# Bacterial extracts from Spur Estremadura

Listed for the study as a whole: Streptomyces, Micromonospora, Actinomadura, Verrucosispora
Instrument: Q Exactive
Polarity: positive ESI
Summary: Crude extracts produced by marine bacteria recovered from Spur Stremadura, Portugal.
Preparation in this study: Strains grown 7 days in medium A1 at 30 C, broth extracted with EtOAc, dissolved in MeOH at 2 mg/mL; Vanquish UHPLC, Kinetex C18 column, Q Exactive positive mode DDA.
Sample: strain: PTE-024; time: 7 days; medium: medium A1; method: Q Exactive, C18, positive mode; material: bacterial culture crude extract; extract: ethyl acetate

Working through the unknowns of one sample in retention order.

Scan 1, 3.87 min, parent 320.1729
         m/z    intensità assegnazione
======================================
    136.0618          514    C5H6N5+
    148.0617          539    C6H6N5+
    204.1244         1000  C10H14N5+
    274.0565           52
    303.1347           37
    320.1732          148 C15H22N5O3+ (precursor)
Interpretation: C15H22N5O3+; most likely C15H21N5O3 as [M+H]+. No structure assigned.
Structure candidates for C15H21N5O3 [M+H]+, most likely first: CC(C)=CCNc1ncnc2c1ncn2C1CC(O)C(CO)O1 0.30; 5  -Deoxy-deoxyzeatin riboside, CC(C)=CCNc1ncnc2c1ncn2C1OC(C)C(O)C1O 0.04; something else 0.66

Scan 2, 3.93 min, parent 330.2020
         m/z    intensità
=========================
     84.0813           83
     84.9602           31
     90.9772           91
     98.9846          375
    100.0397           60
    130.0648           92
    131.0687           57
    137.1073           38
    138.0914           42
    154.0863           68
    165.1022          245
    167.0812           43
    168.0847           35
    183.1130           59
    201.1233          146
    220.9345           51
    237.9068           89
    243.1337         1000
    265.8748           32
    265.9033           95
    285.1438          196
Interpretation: Precursor loses C2H7N to 285.1438. Low-mass fragments fit 130.0648 C9H8N+, 100.0397 C4H6NO2+, 84.0813 C5H10N+. No confident formula. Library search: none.

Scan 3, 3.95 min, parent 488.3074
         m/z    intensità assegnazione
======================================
     84.0813          113    C5H10N+
    100.0399           42   C4H6NO2+
    102.0918          182   C5H12NO+
    144.1017          169  C7H14NO2+
    154.0865           49  C8H12NO2+
    165.1019           64  C9H13N2O+
    201.1234          684 C9H17N2O3+
    243.1338         1000 C11H19N2O4+
    283.1291           73 C13H19N2O5+
    443.2515           53 C20H35N4O7+
Interpretation: C22H42N5O7+; most likely C22H41N5O7 as [M+H]+. No structure assigned.
Structure candidates for C22H41N5O7 [M+H]+, most likely first: CC(=O)N(O)CCCCCNC(=O)CCC(=O)N(O)CCCCCNC(=O)CCC(=O)N(C)C (in silico) 0.06; CCNC(=O)CCC(=O)NCCCCCN(O)C(=O)CCC(=O)NCCCCCN(O)C(C)=O (in silico) 0.05; something else 0.89

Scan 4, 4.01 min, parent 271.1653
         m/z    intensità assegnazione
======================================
     84.0813          230    C5H10N+
    100.0396          272   C4H6NO2+
    112.0395           59   C5H6NO2+
    122.0966           46    C8H12N+
    137.1073           96   C8H13N2+
    138.0912           96   C8H12NO+
    140.0704           34
    154.0861          163  C8H12NO2+
    165.1021          385  C9H13N2O+
    183.1127           70 C9H15N2O2+
    201.1232         1000 C9H17N2O3+
    271.1646          121 C13H23N2O4+ (precursor)
Interpretation: C13H23N2O4+; most likely C13H22N2O4 as [M+H]+. No structure assigned.

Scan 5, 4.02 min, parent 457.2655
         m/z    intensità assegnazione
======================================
     84.0814          157    C5H10N+
    100.0397          114   C4H6NO2+
    102.0917          230   C5H12NO+
    138.0912           38
    154.0862           73  C8H12NO2+
    158.1175          244  C8H16NO2+
    165.1021          142  C9H13N2O+
    183.1129           35
    201.1233         1000 C9H17N2O3+
    257.1494          829 C12H21N2O4+
    283.1291           61 C13H19N2O5+
Interpretation: C21H37N4O7+; most likely C21H36N4O7 as [M+H]+. No structure assigned.
Structure candidates for C21H36N4O7 [M+H]+, most likely first: CCC(=O)N(O)CCCCCNC(=O)CCC(=O)N(O)CCCCCN1C(=O)CCC1=O (in silico) 0.15; something else 0.85

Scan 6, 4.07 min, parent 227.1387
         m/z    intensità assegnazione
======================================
     86.0606          718    C4H8NO+
     86.0970          485    C5H12N+
     90.9771          513
    100.0396           62   C4H6NO2+
    114.0552           92   C5H8NO2+
    114.0915          200   C6H12NO+
    117.9800           27
    125.0711           74   C6H9N2O+
    136.1116           32    C9H14N+
    151.0390           31
    153.1384           43   C9H17N2+
    158.9640           47
    161.9689           24
    162.9724           22
    168.1014           65  C9H14NO2+
    181.1337           48 C10H17N2O+
    184.0994           63
    185.1283          249 C9H17N2O2+
    186.0888          114
    199.1439           68 C10H19N2O2+
    209.1287          107 C11H17N2O2+
    227.1387         1000 C11H19N2O3+ (precursor)
Interpretation: Tentatively cyclo(L-Leu-L-4-Hyp), CC(C)CC1NC(=O)C2CC(O)CN2C1=O or a related isomer (C11H18N2O3, [M+H]+).
Structure candidates for C11H18N2O3 [M+H]+, most likely first: cyclo(L-Leu-L-4-Hyp), CC(C)CC1NC(=O)C2CC(O)CN2C1=O 0.09; CCC(C)C1NC(=O)C2CC(O)CN2C1=O 0.03; something else 0.88

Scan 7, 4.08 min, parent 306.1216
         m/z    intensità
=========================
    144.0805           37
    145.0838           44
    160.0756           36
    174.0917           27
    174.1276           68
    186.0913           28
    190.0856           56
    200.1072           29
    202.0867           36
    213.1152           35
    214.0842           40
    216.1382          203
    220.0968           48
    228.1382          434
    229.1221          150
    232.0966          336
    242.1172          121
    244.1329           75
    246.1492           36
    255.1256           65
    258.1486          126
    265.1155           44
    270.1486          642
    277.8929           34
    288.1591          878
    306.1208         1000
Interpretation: Ion formula C16H17N3NaO2+; adduct and structure open. This ion alone may not settle the call. Some main peaks are unassigned, so the spectrum may be mixed.

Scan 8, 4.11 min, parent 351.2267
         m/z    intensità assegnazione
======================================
     90.9769           42
    130.0651           46     C9H8N+
    186.0893           39
    216.1380           71  C14H18NO+
    221.0264           40
    228.1386          114
    229.1215           41
    232.0963          104
    242.1160           41
    258.1480           32
    270.1486          265 C17H20NO2+
    288.1590         1000 C17H22NO3+
    291.1353           30
    304.6693           41
    304.6975           42
    306.1704          199 C17H24NO4+
Interpretation: Best ion formula, uncertain: C19H31N2O4+.

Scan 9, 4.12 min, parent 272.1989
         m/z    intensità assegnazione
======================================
     84.0814            9
     84.9602           10
     86.0605          295    C4H8NO+
    105.0700           11
    114.0914           54   C6H12NO+
    120.0809           94    C8H10N+
    121.0887          174   C8H11N+•
    122.0963           13    C8H12N+
    142.0864           15
    153.0480          169
    166.1053           14
    185.1283           17
    201.1228            9
    202.0867           14
    202.1265           26
    204.1391           31  C13H18NO+
    212.1068           10
    213.0913           13
    227.1383           68
    248.9004            9
    254.1900          248   C18H24N+
    272.2006         1000 C18H26NO+ (precursor)
Interpretation: Best ion formula, uncertain: C18H26NO+. This scan alone may not settle the call.

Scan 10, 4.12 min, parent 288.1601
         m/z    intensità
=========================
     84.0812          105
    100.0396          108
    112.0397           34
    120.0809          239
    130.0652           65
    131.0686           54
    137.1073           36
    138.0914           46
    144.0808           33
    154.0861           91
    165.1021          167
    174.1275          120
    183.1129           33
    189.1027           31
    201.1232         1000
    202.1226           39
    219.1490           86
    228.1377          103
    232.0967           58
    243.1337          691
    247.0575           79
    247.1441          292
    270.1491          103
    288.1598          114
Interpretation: Precursor loses H2O to 270.1491. Low-mass fragments fit 174.1275 C12H16N+, 130.0652 C9H8N+, 120.0809 C8H10N+, 100.0396 C4H6NO2+, 84.0812 C5H10N+. Often a marker: 120.0809 (phenylalanine immonium); isomers are possible. No confident formula. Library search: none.

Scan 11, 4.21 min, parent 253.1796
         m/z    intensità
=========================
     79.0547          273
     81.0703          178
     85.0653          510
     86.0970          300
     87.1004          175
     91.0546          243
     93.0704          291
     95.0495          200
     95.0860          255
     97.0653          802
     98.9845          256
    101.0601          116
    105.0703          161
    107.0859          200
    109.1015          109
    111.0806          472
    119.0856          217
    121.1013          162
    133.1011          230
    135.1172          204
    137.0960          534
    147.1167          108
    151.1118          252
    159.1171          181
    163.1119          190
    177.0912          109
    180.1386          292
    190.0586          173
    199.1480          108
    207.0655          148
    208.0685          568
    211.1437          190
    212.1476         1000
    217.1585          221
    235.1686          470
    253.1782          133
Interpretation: Precursor loses H2O to 235.1686, 2 H2O to 217.1585, 3 H2O to 199.1480. Low-mass fragments fit 163.1119 C11H15O+, 147.1167 C11H15+, 135.1172 C10H15+, 133.1011 C10H13+, 121.1013 C9H13+, 119.0856 C9H11+, 111.0806 C7H11O+, 109.1015 C8H13+, 107.0859 C8H11+, 105.0703 C8H9+, 101.0601 C5H9O2+, 97.0653 C6H9O+, 95.0860 C7H11+, 95.0495 C6H7O+, 93.0704 C7H9+, 91.0546 C7H7+, 86.0970 C5H12N+, 85.0653 C5H9O+, 81.0703 C6H9+, 79.0547 C6H7+. Often a marker: 91.0546 (benzyl or tropylium), 86.0970 (leucine or isoleucine immonium); isomers are possible. No confident formula. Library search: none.

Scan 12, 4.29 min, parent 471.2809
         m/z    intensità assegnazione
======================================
     84.0813          140    C5H10N+
    100.0398           88   C4H6NO2+
    102.0917          169   C5H12NO+
    154.0862           74  C8H12NO2+
    165.1021          119  C9H13N2O+
    172.1332          151  C9H18NO2+
    183.1130           30
    201.1234         1000 C9H17N2O3+
    271.1650          595 C13H23N2O4+
    283.1291           42 C13H19N2O5+
Interpretation: Best ion formula, uncertain: C22H39N4O7+.

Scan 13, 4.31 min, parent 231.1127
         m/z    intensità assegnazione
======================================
     86.0605          438 C4H8NO+ (piece *CNC(=O)CC)
    114.0552         1000 C5H8NO2+ (piece *C(=O)CNC(=O)CC)
    118.0653          352 C8H8N+ (piece *c1c[nH]c2ccccc12)
    130.0651          276 C9H8N+ indolylmethyl (quinolinium)
    157.0759          333   C10H9N2+
    158.0599          319 C10H8NO+ (piece *CC(=O)c1c[nH]c2ccccc12)
    175.0865          728 C10H11N2O+ (piece *NCC(=O)c1c[nH]c2ccccc12)
    185.1072           82  C12H13N2+
    213.1020           85 C13H13N2O+
    231.1127          114 C13H15N2O2+ (precursor)
Interpretation: [M+H]+ of C13H14N2O2, probably N-[2-(1H-indol-3-yl)-2-oxoethyl]propanamide, CCC(=O)NCC(=O)c1c[nH]c2ccccc12.
Structure candidates for C13H14N2O2 [M+H]+, most likely first: N-[2-(1H-indol-3-yl)-2-oxoethyl]propanamide, CCC(=O)NCC(=O)c1c[nH]c2ccccc12 0.76; something else 0.24

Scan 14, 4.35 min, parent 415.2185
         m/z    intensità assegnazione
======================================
     80.0500           55     C5H6N+
     84.0449          109    C4H6NO+
     97.0764           36
    100.0397          265   C4H6NO2+
    112.0395           84   C5H6NO2+
    201.1232           97 C9H17N2O3+
    215.1025         1000 C9H15N2O4+
    283.1284           57 C13H19N2O5+
Interpretation: C18H31N4O7+; most likely C18H30N4O7 as [M+H]+. No structure assigned.

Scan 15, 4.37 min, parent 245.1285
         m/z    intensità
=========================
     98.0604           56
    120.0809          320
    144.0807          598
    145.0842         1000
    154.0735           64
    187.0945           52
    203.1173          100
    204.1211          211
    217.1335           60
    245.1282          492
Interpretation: Ion formula C14H17N2O2+; adduct and structure open.

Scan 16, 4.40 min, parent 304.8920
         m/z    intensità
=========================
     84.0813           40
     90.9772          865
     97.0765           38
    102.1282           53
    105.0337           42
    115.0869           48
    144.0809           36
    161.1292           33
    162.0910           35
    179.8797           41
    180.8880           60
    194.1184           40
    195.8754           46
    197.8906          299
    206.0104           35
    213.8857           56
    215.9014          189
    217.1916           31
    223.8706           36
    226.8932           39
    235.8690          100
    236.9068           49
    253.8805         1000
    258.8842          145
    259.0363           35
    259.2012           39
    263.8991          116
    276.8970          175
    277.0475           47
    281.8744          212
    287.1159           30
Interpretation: Reads as inorganic or metal-containing ion.
